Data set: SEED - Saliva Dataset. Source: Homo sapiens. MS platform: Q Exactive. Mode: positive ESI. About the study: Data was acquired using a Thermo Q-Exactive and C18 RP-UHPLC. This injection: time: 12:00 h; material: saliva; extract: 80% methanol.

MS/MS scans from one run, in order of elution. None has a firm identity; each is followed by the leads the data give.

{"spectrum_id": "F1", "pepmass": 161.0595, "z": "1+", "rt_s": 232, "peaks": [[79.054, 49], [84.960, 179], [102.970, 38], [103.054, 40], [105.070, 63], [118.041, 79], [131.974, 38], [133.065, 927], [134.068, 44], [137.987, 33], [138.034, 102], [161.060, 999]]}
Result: [M+H-H2O]+ of C10H10O3; best candidate, uncertain: 4-Methoxycinnamic acid, COc1ccc(C=CC(=O)O)cc1. Confidence 0.65.
Peak assignments: m/z 79.054 C6H7+ (C4H2O2 lost); m/z 103.054 C8H7+ (C2H2O2 lost); m/z 105.070 C8H9+ (C2O2 lost); m/z 133.065 C9H9O+ (CO lost); m/z 161.060 precursor
Candidates, with the chance of each: 4-Methoxycinnamic acid, COc1ccc(C=CC(=O)O)cc1 as [M+H-H2O]+ (65%); 3-Methoxycinnamic acid, COc1cccc(C=CC(=O)O)c1 as [M+H-H2O]+ (5%); 4-Methylcoumarin, Cc1cc(=O)oc2ccccc12 as [M+H]+ (4%); Methyl 4-hydroxycinnamate, COC(=O)C=Cc1ccc(O)cc1 as [M+H-H2O]+ (3%); none of these (23%)

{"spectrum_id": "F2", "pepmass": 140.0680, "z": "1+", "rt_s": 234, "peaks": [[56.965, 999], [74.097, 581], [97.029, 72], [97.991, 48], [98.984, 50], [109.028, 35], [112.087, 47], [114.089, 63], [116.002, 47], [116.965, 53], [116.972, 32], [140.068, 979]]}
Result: No confident formula. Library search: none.

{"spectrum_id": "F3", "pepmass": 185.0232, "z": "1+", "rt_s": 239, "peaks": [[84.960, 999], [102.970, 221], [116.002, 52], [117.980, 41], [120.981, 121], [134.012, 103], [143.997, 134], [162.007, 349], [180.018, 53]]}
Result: Probably not a sample metabolite as such: calcium adduct ion, CaC5H9N2O3+. Confidence 0.93.

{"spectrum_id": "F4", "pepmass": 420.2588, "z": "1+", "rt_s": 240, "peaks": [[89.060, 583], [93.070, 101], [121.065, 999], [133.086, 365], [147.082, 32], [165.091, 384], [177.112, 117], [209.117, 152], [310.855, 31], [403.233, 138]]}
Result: Likely OCCOCCOCCOCCOCCOCCOCCOc1ccccc1 (C20H34O8, [M+NH4]+). Class: Phenol ethers. Confidence 0.78.
Peak assignments: m/z 89.060 C4H9O2+ from *CCOCCO; m/z 93.070 C7H9+; m/z 121.065 C8H9O+ from *CCOc1ccccc1; m/z 133.086 C6H13O3+ from *CCOCCOCCO; m/z 165.091 C10H13O2+ from *CCOCCOc1ccccc1; m/z 177.112 C8H17O4+ from *CCOCCOCCOCCO; m/z 209.117 C12H17O3+ from *CCOCCOCCOc1ccccc1; m/z 403.233 C20H35O8+ (NH3 lost)
Candidates for C20H34O8 [M+NH4]+, with the chance of each: OCCOCCOCCOCCOCCOCCOCCOc1ccccc1 (78%); none of these (22%)

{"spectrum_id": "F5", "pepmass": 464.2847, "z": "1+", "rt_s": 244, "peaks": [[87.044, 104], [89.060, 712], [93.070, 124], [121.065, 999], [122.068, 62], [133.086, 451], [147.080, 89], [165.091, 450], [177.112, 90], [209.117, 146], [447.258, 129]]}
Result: [M+NH4]+ of C22H38O9; best candidate, uncertain: OCCOCCOCCOCCOCCOCCOCCOCCOc1ccccc1. Class: Phenol ethers. Confidence 0.68.
Peak assignments: m/z 87.044 C4H7O2+; m/z 89.060 C4H9O2+; m/z 93.070 C7H9+; m/z 121.065 C8H9O+; m/z 133.086 C6H13O3+; m/z 147.080 C10H11O+; m/z 165.091 C10H13O2+; m/z 177.112 C8H17O4+; m/z 209.117 C12H17O3+; m/z 447.258 C22H39O9+ (NH3 lost)
Candidates for C22H38O9 [M+NH4]+, with the chance of each: OCCOCCOCCOCCOCCOCCOCCOCCOc1ccccc1 (68%); none of these (32%)

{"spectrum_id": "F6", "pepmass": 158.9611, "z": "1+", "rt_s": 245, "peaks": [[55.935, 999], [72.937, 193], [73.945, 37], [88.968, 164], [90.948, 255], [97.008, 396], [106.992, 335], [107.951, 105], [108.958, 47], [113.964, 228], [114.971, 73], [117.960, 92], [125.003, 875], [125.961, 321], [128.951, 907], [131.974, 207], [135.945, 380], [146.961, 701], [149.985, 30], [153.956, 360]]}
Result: Reads as inorganic or metal-containing ion. Confidence 0.80.

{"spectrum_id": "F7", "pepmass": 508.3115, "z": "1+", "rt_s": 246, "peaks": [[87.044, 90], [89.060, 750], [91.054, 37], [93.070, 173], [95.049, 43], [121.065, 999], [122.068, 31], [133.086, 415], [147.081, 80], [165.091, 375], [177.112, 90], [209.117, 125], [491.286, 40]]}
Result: Likely OCCOCCOCCOCCOCCOCCOCCOCCOCCOc1ccccc1 (C24H42O10, [M+NH4]+). Class: Phenol ethers. Confidence 0.76.
Peak assignments: m/z 87.044 C4H7O2+; m/z 89.060 C4H9O2+ from *CCOCCO; m/z 93.070 C7H9+; m/z 95.049 C6H7O+ from *Oc1ccccc1; m/z 121.065 C8H9O+ from *CCOc1ccccc1; m/z 133.086 C6H13O3+ from *CCOCCOCCO; m/z 147.081 C10H11O+; m/z 165.091 C10H13O2+ from *CCOCCOc1ccccc1; m/z 177.112 C8H17O4+ from *CCOCCOCCOCCO; m/z 209.117 C12H17O3+ from *CCOCCOCCOc1ccccc1; m/z 491.286 C24H43O10+ (NH3 lost)
Candidates for C24H42O10 [M+NH4]+, with the chance of each: OCCOCCOCCOCCOCCOCCOCCOCCOCCOc1ccccc1 (76%); none of these (24%)

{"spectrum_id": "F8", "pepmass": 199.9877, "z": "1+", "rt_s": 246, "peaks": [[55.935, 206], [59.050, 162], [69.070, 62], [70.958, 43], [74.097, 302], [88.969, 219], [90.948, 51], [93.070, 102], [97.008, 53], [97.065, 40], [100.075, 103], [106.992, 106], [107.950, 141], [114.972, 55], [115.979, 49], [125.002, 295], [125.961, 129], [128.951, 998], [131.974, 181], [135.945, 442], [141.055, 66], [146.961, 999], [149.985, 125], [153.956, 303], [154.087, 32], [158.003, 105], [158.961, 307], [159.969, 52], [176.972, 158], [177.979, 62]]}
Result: Reads as inorganic or metal-containing ion. Confidence 0.80.

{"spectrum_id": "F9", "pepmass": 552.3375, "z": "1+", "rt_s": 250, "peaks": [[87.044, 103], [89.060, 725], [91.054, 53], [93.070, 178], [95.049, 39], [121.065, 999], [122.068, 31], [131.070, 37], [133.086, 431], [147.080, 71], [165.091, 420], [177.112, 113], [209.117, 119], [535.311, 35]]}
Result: Likely OCCOCCOCCOCCOCCOCCOCCOCCOCCOCCOc1ccccc1 (C26H46O11, [M+NH4]+). Class: Phenol ethers. Confidence 0.74.
Peak assignments: m/z 87.044 C4H7O2+; m/z 89.060 C4H9O2+ from *CCOCCO; m/z 91.054 C7H7+; m/z 93.070 C7H9+; m/z 121.065 C8H9O+ from *CCOc1ccccc1; m/z 133.086 C6H13O3+ from *CCOCCOCCO; m/z 147.080 C10H11O+; m/z 165.091 C10H13O2+ from *CCOCCOc1ccccc1; m/z 177.112 C8H17O4+ from *CCOCCOCCOCCO; m/z 209.117 C12H17O3+ from *CCOCCOCCOc1ccccc1
Candidates for C26H46O11 [M+NH4]+, with the chance of each: OCCOCCOCCOCCOCCOCCOCCOCCOCCOCCOc1ccccc1 (74%); none of these (26%)

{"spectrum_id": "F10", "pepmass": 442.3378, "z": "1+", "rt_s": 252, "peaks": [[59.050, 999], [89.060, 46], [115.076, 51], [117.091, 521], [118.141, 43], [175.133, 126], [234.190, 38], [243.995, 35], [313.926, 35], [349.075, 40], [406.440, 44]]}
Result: Likely PPG (7), CC(O)COC(C)COC(C)COC(C)COC(C)COC(C)COC(C)CO (C21H44O8, [M+NH4]+). Class: Organooxygen compounds. Confidence 0.84.
Peak assignments: m/z 59.050 C3H7O+; m/z 89.060 C4H9O2+ from *COC(C)CO; m/z 115.076 C6H11O2+; m/z 117.091 C6H13O2+; m/z 175.133 C9H19O3+
Candidates for C21H44O8 [M+NH4]+, with the chance of each: PPG (7), CC(O)COC(C)COC(C)COC(C)COC(C)COC(C)COC(C)CO (84%); CC(O)COCC(C)OCC(C)OCC(C)OCC(C)OCC(C)OCC(C)O (3%); none of these (13%)

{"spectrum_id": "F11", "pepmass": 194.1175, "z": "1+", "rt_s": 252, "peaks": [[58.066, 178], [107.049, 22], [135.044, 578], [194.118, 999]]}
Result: [M]+ of C11H16NO2; best candidate, uncertain: (4-carboxyphenyl)methyl-trimethylazanium, C[N+](C)(C)Cc1ccc(C(=O)O)cc1. Confidence 0.57.
Peak assignments: m/z 58.066 C3H8N+; m/z 135.044 C8H7O2+ (C3H9N lost); m/z 194.118 precursor
Candidates for C11H16NO2 [M]+, with the chance of each: (4-carboxyphenyl)methyl-trimethylazanium, C[N+](C)(C)Cc1ccc(C(=O)O)cc1 (57%); (3-carboxyphenyl)methyl-trimethylazanium, C[N+](C)(C)Cc1cccc(C(=O)O)c1 (6%); none of these (37%)

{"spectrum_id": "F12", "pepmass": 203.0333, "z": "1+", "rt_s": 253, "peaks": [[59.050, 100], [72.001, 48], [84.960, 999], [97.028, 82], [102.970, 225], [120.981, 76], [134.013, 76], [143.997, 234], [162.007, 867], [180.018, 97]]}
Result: Probably not a sample metabolite as such: calcium adduct ion, CaC5H11N2O4+. Confidence 0.66.

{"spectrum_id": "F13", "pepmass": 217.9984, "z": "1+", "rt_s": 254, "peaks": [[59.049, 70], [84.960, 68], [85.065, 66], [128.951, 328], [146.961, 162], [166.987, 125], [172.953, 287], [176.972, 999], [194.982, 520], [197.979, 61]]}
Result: Reads as inorganic or metal-containing ion. Confidence 0.80.

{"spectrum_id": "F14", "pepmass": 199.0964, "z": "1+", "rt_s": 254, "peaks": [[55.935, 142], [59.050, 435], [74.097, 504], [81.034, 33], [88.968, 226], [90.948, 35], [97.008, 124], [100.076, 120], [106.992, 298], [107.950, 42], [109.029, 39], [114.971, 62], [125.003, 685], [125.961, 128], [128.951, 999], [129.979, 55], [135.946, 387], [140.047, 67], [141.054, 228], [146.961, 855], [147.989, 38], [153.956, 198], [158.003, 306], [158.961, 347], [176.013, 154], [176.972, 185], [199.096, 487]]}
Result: The ion is C10H15O4+. This scan alone may not settle the call. Much of the strong signal is not assigned to this ion.

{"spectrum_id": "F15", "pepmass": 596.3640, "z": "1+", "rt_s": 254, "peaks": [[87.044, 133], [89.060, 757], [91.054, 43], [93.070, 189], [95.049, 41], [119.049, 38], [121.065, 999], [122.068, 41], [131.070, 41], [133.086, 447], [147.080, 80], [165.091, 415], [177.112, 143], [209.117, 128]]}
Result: Likely OCCOCCOCCOCCOCCOCCOCCOCCOCCOCCOCCOc1ccccc1 (C28H50O12, [M+NH4]+). Class: Phenol ethers. Confidence 0.77.
Peak assignments: m/z 87.044 C4H7O2+; m/z 89.060 C4H9O2+ from *CCOCCO; m/z 91.054 C7H7+; m/z 93.070 C7H9+; m/z 95.049 C6H7O+ from *Oc1ccccc1; m/z 121.065 C8H9O+ from *CCOc1ccccc1; m/z 131.070 C6H11O3+; m/z 133.086 C6H13O3+ from *CCOCCOCCO; m/z 147.080 C10H11O+; m/z 165.091 C10H13O2+ from *CCOCCOc1ccccc1; m/z 177.112 C8H17O4+ from *CCOCCOCCOCCO; m/z 209.117 C12H17O3+ from *CCOCCOCCOc1ccccc1
Candidates for C28H50O12 [M+NH4]+, with the chance of each: OCCOCCOCCOCCOCCOCCOCCOCCOCCOCCOCCOc1ccccc1 (77%); none of these (23%)

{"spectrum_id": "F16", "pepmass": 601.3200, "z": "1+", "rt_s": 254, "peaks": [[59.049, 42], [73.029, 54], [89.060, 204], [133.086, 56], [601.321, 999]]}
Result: Likely OCCOCCOCCOCCOCCOCCOCCOCCOCCOCCOCCOc1ccccc1 (C28H50O12, [M+Na]+). Another ion of the same compound would help confirm this. Confidence 0.71.
Peak assignments: m/z 59.049 C3H7O+; m/z 73.029 C3H5O2+; m/z 89.060 C4H9O2+ from *CCOCCO; m/z 133.086 C6H13O3+ from *CCOCCOCCO; m/z 601.321 precursor
